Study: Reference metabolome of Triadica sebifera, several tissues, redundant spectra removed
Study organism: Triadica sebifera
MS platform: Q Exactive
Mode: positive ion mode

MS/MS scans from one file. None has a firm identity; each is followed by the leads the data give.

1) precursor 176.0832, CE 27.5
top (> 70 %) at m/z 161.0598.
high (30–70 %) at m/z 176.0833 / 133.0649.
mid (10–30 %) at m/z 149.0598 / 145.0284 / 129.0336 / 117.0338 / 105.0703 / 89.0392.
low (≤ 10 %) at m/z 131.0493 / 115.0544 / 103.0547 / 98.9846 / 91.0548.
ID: Small ions: 115.0544 C9H7+, 105.0703 C8H9+, 103.0547 C8H7+, 91.0548 C7H7+, 89.0392 C7H5+.

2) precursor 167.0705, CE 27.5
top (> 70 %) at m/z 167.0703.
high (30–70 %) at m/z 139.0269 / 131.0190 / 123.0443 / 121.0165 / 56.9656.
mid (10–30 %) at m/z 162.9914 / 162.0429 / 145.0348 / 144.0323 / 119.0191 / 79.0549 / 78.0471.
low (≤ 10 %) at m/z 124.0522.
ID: Tentative composition C9H11O3+. Much of the strong signal is not assigned to this ion.

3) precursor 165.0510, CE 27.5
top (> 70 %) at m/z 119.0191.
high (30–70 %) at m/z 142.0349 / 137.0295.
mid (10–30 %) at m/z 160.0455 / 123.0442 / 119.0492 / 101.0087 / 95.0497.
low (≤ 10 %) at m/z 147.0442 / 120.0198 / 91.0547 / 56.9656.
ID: Likely magnesium adduct ion: MgC6H9N2O2+.

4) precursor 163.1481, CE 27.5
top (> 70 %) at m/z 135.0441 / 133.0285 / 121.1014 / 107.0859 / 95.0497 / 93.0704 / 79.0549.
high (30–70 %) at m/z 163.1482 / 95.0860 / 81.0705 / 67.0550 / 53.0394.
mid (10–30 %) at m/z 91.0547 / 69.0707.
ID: Neutral losses: C3H6 to 121.1014, C4H8 to 107.0859, C5H8 to 95.0860. Ion formula C12H19+; adduct and structure open.

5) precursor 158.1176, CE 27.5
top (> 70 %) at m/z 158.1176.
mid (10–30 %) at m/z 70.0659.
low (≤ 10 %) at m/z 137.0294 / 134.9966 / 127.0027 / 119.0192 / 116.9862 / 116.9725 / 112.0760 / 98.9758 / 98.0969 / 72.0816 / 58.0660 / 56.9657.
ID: Neutral losses: C2H6O to 112.0760, C2H4O2 to 98.0969. C8H16NO2+; most likely C8H15NO2 as [M+H]+. No structure assigned.

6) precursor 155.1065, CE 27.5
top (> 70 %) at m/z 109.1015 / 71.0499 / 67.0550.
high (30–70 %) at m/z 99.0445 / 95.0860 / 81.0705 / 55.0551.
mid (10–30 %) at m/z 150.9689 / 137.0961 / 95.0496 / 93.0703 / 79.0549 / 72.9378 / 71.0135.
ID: Neutral losses: H2O to 137.0961, CH2O2 to 109.1015, C4H8 to 99.0445, C2H4O2 to 95.0860. C9H15O2+; most likely C9H14O2 as [M+H]+. No structure assigned.
Chance of each structure for C9H14O2 [M+H]+: 0.21 5-pent-1-enyloxolan-2-one, CCCC=CC1CCC(=O)O1; 0.79 none of these

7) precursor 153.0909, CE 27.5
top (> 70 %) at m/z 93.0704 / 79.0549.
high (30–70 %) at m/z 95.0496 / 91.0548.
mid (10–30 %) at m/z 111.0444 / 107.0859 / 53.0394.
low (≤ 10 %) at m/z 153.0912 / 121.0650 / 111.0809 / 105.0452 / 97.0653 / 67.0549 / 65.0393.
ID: Neutral losses: C3H6 to 111.0444, CH2O2 to 107.0859, C2H4O2 to 93.0704. C9H13O2+; most likely C9H12O2 as [M+H]+. No structure assigned.

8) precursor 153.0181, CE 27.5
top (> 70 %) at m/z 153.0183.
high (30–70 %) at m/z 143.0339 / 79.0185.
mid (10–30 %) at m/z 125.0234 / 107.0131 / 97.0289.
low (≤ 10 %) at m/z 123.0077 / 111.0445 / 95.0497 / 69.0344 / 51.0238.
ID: Neutral losses: CO to 125.0234, CH2O2 to 107.0131, C2H2O3 to 79.0185. [M+H-H2O]+ of C7H6O5, probably Gallic acid, O=C(O)c1cc(O)c(O)c(O)c1. Class: Benzene and substituted derivatives.
Chance of each structure for C7H6O5 [M+H-H2O]+: 0.78 Gallic acid, O=C(O)c1cc(O)c(O)c(O)c1; 0.22 none of these

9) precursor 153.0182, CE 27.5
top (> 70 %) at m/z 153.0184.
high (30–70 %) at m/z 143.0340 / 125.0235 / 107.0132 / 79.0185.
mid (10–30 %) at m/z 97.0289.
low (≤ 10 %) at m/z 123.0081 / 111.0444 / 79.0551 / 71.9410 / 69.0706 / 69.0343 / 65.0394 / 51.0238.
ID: Neutral losses: CO to 125.0235, CH2O2 to 107.0132, C2H2O3 to 79.0185. [M+H-H2O]+ of C7H6O5, probably Gallic acid, O=C(O)c1cc(O)c(O)c(O)c1. Class: Benzene and substituted derivatives.
Chance of each structure for C7H6O5 [M+H-H2O]+: 0.78 Gallic acid, O=C(O)c1cc(O)c(O)c(O)c1; 0.22 none of these

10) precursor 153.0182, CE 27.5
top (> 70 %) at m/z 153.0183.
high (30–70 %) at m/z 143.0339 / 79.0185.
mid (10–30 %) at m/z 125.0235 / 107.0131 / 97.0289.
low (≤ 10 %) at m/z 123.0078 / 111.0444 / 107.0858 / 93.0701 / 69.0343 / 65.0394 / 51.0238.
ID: Neutral losses: CO to 125.0235, CH2O2 to 107.0131, C2H2O3 to 79.0185. [M+H-H2O]+ of C7H6O5, probably Gallic acid, O=C(O)c1cc(O)c(O)c(O)c1.
Chance of each structure for C7H6O5 [M+H-H2O]+: 0.78 Gallic acid, O=C(O)c1cc(O)c(O)c(O)c1; 0.22 none of these

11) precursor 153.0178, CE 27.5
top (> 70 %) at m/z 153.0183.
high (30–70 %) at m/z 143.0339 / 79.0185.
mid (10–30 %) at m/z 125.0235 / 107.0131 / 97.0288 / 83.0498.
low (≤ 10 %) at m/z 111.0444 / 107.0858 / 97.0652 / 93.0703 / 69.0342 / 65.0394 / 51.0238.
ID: Neutral losses: CO to 125.0235, CH2O2 to 107.0131, C2H2O3 to 79.0185. [M+H-H2O]+ of C7H6O5, probably Gallic acid, O=C(O)c1cc(O)c(O)c(O)c1. Class: Benzene and substituted derivatives.
Chance of each structure for C7H6O5 [M+H-H2O]+: 0.78 Gallic acid, O=C(O)c1cc(O)c(O)c(O)c1; 0.22 none of these

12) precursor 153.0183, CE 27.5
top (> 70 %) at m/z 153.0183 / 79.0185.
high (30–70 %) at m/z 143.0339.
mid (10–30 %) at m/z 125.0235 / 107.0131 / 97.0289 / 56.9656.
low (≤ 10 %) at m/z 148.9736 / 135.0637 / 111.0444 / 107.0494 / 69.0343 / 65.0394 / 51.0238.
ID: Neutral losses: CO to 125.0235, CH2O2 to 107.0131, C2H2O3 to 79.0185. [M+H-H2O]+ of C7H6O5, probably Gallic acid, O=C(O)c1cc(O)c(O)c(O)c1. Class: Benzene and substituted derivatives.
Chance of each structure for C7H6O5 [M+H-H2O]+: 0.77 Gallic acid, O=C(O)c1cc(O)c(O)c(O)c1; 0.23 none of these

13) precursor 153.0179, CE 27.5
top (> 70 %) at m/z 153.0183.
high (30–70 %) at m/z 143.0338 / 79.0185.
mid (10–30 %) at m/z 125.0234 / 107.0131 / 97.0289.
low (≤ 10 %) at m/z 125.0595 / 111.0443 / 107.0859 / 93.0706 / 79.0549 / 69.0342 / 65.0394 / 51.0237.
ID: Neutral losses: CO to 125.0234, CH2O2 to 107.0131, C2H2O3 to 79.0185. [M+H-H2O]+ of C7H6O5, probably Gallic acid, O=C(O)c1cc(O)c(O)c(O)c1.
Chance of each structure for C7H6O5 [M+H-H2O]+: 0.78 Gallic acid, O=C(O)c1cc(O)c(O)c(O)c1; 0.22 none of these

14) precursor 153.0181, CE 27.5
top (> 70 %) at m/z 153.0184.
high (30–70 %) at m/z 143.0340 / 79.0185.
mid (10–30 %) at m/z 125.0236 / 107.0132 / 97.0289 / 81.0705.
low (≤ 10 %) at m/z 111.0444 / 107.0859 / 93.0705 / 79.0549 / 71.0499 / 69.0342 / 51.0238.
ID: Neutral losses: CO to 125.0236, CH2O2 to 107.0132, C2H2O3 to 79.0185. [M+H-H2O]+ of C7H6O5, probably Gallic acid, O=C(O)c1cc(O)c(O)c(O)c1.
Chance of each structure for C7H6O5 [M+H-H2O]+: 0.78 Gallic acid, O=C(O)c1cc(O)c(O)c(O)c1; 0.22 none of these

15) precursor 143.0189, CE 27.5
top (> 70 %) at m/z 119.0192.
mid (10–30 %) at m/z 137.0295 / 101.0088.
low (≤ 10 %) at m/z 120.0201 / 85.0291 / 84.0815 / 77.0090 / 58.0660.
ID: Likely magnesium adduct ion: MgC4H7O4+.

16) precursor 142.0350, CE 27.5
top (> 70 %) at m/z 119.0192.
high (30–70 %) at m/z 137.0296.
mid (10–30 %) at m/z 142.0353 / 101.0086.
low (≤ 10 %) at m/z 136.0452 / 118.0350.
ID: Likely magnesium adduct ion: MgC4H8NO3+.

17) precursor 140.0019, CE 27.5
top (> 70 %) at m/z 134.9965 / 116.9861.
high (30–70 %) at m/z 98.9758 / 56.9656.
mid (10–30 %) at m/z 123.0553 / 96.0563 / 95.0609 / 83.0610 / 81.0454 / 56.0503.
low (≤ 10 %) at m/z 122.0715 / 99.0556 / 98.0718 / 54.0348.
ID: Likely inorganic or metal-containing ion.

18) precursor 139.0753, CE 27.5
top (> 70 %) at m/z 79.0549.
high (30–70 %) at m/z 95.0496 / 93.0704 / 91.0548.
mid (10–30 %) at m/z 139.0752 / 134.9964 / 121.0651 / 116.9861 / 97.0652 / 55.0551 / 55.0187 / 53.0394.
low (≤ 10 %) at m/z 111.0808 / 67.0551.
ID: Neutral losses: H2O to 121.0651, C2H2O to 97.0652, CH2O2 to 93.0704, C2H4O2 to 79.0549. Tentative composition C8H11O2+. This spectrum alone may not be enough to confirm it.

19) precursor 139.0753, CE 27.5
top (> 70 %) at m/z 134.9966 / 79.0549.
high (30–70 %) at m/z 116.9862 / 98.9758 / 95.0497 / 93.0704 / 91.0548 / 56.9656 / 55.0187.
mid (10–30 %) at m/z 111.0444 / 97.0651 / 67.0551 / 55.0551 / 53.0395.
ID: Neutral losses: C2H4 to 111.0444, C2H2O to 97.0651, CH2O2 to 93.0704, C2H4O2 to 79.0549. Ion formula C8H11O2+; adduct and structure open.

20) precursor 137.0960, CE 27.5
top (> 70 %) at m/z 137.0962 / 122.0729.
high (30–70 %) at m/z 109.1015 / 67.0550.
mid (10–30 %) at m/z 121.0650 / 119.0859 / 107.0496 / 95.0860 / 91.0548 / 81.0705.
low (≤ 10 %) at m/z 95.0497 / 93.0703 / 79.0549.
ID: Neutral losses: H2O to 119.0859, CO to 109.1015, C2H2O to 95.0860, C2H6O to 91.0548. C9H13O+; most likely C9H12O as [M+H]+. No structure assigned.
Chance of each structure for C9H12O [M+H]+: 0.22 2,4,4-trimethylcyclohexa-2,5-dien-1-one, CC1=CC(C)(C)C=CC1=O; 0.15 2,3,6-Trimethylphenol, Cc1ccc(C)c(O)c1C; 0.09 2,3,5-trimethylphenol, Cc1cc(C)c(C)c(O)c1; 0.06 2,3,4-trimethylcyclohexa-2,5-dien-1-one, CC1=C(C)C(C)C=CC1=O; 0.06 3,4,5-trimethylphenol, Cc1cc(O)cc(C)c1C; 0.42 none of these

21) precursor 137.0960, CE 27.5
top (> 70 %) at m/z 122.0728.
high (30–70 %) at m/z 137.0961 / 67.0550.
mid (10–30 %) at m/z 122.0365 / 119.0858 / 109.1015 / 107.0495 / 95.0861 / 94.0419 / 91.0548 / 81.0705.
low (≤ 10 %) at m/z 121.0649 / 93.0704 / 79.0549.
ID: Neutral losses: H2O to 119.0858, CO to 109.1015, C2H2O to 95.0861, C2H6O to 91.0548. C9H13O+; most likely C9H12O as [M+H]+. No structure assigned.
Chance of each structure for C9H12O [M+H]+: 0.22 2,4,4-trimethylcyclohexa-2,5-dien-1-one, CC1=CC(C)(C)C=CC1=O; 0.15 2,3,6-Trimethylphenol, Cc1ccc(C)c(O)c1C; 0.09 2,3,5-trimethylphenol, Cc1cc(C)c(C)c(O)c1; 0.06 2,3,4-trimethylcyclohexa-2,5-dien-1-one, CC1=C(C)C(C)C=CC1=O; 0.06 3,4,5-trimethylphenol, Cc1cc(O)cc(C)c1C; 0.42 none of these

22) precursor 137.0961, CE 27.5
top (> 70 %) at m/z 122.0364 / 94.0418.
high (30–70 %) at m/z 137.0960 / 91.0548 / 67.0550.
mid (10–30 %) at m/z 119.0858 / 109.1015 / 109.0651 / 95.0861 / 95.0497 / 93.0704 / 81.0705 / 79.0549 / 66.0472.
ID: Neutral losses: H2O to 119.0858, C2H4 to 109.0651, C3H6 to 95.0497, C2H6O to 91.0548. C9H13O+; most likely C9H12O as [M+H]+. No structure assigned.
Chance of each structure for C9H12O [M+H]+: 0.40 Mesitol, Cc1cc(C)c(O)c(C)c1; 0.20 2,4,4-trimethylcyclohexa-2,5-dien-1-one, CC1=CC(C)(C)C=CC1=O; 0.06 2,3,6-Trimethylphenol, Cc1ccc(C)c(O)c1C; 0.05 3,4,5-trimethylphenol, Cc1cc(O)cc(C)c1C; 0.04 2,3,5-trimethylphenol, Cc1cc(C)c(C)c(O)c1; 0.25 none of these

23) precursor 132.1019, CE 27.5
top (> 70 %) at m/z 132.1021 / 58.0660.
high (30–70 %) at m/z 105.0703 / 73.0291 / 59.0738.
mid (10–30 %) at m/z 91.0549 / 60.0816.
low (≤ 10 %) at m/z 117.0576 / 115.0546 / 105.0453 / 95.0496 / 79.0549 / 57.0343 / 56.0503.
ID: Neutral losses: C3H9N to 73.0291. Tentative composition C6H14NO2+. This spectrum alone may not be enough to confirm it.
Chance of each structure: 0.13 (2-hydroxy-3-oxopropyl)-trimethylazanium, C[N+](C)(C)CC(O)C=O as [M]+; 0.10 Beta-alanine betaine, C[N+](C)(C)CCC(=O)[O-] as [M+H]+; 0.77 none of these

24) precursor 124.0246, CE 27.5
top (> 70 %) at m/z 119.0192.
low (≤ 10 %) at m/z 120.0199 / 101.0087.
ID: Likely magnesium adduct ion: MgC4H6NO2+.

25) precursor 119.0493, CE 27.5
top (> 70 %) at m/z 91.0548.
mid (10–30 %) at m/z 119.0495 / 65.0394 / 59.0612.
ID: Neutral losses: CO to 91.0548. Ion formula C8H7O+; adduct and structure open.
Chance of each structure for C8H8O2 [M+H-H2O]+: 0.30 Phenylacetic acid, O=C(O)Cc1ccccc1; 0.70 none of these

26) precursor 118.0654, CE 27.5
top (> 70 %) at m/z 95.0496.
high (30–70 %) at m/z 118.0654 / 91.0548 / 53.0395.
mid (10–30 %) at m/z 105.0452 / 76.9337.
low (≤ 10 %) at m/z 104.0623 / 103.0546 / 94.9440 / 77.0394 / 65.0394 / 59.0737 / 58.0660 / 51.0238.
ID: Neutral losses: HCN to 91.0548. Tentative composition C8H8N+.

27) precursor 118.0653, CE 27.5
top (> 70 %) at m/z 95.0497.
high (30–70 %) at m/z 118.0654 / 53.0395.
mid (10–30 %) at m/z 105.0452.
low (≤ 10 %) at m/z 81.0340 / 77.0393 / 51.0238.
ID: Tentative composition C8H8N+. Much of the strong signal is not assigned to this ion.

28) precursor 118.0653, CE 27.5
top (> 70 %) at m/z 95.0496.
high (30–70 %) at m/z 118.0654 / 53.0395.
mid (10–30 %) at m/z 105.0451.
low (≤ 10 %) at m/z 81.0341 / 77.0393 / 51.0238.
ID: Tentative composition C8H8N+. Much of the strong signal is not assigned to this ion.

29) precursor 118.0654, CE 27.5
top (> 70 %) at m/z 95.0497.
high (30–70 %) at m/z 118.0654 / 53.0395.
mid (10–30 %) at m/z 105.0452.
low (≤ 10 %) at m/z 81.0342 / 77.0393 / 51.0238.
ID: Tentative composition C8H8N+. Much of the strong signal is not assigned to this ion.
